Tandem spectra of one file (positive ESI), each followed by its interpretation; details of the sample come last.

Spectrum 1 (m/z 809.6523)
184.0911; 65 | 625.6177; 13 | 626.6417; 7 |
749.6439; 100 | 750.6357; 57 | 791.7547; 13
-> Best ion formula, uncertain: C47H90N2O6P+. This scan alone may not settle the call. Retention 1269 s.

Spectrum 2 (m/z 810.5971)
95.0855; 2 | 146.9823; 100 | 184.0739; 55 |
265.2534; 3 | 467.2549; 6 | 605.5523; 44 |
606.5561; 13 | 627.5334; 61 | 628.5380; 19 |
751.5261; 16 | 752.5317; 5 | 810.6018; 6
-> Ion formula C44H86NNaO8P+; adduct and structure open. This scan alone may not settle the call. Retention 1318 s.
Peak assignments: 810.6018: C44H86NNaO8P+ precursor | 751.5261: C41H77NaO8P+ loss of C3H9N | 605.5523: C39H73O4+ | 467.2549: C23H41NaO6P+ | 146.9823: C2H5NaO4P+

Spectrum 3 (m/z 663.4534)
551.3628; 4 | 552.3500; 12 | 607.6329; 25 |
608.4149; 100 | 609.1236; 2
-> [M+H]+ of C42H63O4P, probably Tris(2,4-di-tert-butylphenyl)phosphate, CC(C)(C)c1ccc(OP(=O)(Oc2ccc(C(C)(C)C)cc2C(C)(C)C)Oc2ccc(C(C)(C)C)cc2C(C)(C)C)c(C(C)(C)C)c1. This scan alone may not settle the call. Retention 1275 s.
Possible structures for C42H63O4P [M+H]+ (probability): Tris(2,4-di-tert-butylphenyl)phosphate, CC(C)(C)c1ccc(OP(=O)(Oc2ccc(C(C)(C)C)cc2C(C)(C)C)Oc2ccc(C(C)(C)C)cc2C(C)(C)C)c(C(C)(C)C)c1 0.78 | other 0.22

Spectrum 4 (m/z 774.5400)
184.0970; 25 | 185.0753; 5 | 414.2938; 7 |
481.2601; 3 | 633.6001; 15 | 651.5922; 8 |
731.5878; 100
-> Best ion formula, uncertain: C43H78NNaO7P+. This scan alone may not settle the call. Some main peaks are unassigned, so the spectrum may be mixed. Retention 1312 s.

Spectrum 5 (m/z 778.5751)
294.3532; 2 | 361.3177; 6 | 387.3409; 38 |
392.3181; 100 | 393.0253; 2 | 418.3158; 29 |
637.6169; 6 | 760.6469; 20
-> Best ion formula, uncertain: C45H81NO7P+. This scan alone may not settle the call. Retention 1317 s.
Peak assignments: 392.3181: C24H42NO3+

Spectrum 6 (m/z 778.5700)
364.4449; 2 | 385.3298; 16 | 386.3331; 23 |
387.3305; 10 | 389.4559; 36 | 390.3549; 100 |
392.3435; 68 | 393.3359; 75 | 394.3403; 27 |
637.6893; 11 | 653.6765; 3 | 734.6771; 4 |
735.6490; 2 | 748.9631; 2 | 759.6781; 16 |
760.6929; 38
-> Best ion formula, uncertain: C45H81NO7P+. This scan alone may not settle the call. Retention 1296 s.

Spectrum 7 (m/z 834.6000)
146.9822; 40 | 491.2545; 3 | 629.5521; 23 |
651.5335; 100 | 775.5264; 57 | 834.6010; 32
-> Best ion formula, uncertain: C46H86NNaO8P+. Retention 1286 s.
Peak assignments: 834.6010: C46H86NNaO8P+ precursor | 775.5264: C43H77NaO8P+ loss of C3H9N | 629.5521: C41H73O4+ | 146.9822: C2H5NaO4P+

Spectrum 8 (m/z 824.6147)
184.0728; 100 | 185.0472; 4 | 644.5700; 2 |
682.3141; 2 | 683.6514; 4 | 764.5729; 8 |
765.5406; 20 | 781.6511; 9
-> Ion C47H87NO8P+, likely [M+H]+ of C47H86NO8P; structure open. Class: Glycerophospholipids. Retention 1293 s.
Peak assignments: 765.5406: C44H78O8P+ loss of C3H9N | 184.0728: C5H15NO4P+

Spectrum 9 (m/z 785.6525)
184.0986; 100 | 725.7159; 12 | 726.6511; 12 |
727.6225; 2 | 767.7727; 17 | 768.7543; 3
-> Best ion formula, uncertain: C45H90N2O6P+. This scan alone may not settle the call. Retention 1316 s.

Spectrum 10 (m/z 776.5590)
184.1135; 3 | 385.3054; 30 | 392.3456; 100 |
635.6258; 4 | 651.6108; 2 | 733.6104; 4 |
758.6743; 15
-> Probably PE O-40:7, C45H78NO7P, as [M+H]+. This scan alone may not settle the call. Retention 1297 s.

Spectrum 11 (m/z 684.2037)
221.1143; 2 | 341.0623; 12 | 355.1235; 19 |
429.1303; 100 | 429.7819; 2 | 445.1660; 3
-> Likely siloxane background ion. This scan alone may not settle the call. Retention 1305 s.

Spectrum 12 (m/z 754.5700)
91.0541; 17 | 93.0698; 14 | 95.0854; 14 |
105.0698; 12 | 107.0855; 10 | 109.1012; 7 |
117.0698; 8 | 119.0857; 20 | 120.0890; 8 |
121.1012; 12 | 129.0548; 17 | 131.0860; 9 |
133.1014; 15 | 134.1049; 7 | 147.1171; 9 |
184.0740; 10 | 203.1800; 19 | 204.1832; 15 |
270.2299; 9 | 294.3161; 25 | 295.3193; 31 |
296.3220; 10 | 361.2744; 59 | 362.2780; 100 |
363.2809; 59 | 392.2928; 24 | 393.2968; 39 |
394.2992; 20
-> By mass alone: 147.1171 C11H15+, 133.1014 C10H13+, 131.0860 C10H11+, 129.0548 C6H9O3+, 121.1012 C9H13+, 119.0857 C9H11+, 117.0698 C9H9+, 109.1012 C8H13+, 107.0855 C8H11+, 105.0698 C8H9+, 95.0854 C7H11+, 93.0698 C7H9+, 91.0541 C7H7+. Retention 1311 s.

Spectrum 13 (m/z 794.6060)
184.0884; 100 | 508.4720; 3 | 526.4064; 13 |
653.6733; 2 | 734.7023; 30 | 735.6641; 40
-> Ion C46H85NO7P+, likely [M+H]+ of C46H84NO7P; structure open. Class: Glycerophospholipids. This scan alone may not settle the call. Retention 1295 s.

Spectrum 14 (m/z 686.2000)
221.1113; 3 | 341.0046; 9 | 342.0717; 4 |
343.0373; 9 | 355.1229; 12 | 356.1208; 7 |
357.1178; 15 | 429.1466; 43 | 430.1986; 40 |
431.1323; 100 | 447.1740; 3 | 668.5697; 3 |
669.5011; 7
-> Likely siloxane background ion. This scan alone may not settle the call. Retention 1305 s.

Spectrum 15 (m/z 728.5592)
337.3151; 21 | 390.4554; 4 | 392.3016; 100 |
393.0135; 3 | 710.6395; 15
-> Best ion formula, uncertain: C41H79NO7P+. This scan alone may not settle the call. Retention 1324 s.

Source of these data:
Mass spectrometer: LTQ Velos ETD
Preparation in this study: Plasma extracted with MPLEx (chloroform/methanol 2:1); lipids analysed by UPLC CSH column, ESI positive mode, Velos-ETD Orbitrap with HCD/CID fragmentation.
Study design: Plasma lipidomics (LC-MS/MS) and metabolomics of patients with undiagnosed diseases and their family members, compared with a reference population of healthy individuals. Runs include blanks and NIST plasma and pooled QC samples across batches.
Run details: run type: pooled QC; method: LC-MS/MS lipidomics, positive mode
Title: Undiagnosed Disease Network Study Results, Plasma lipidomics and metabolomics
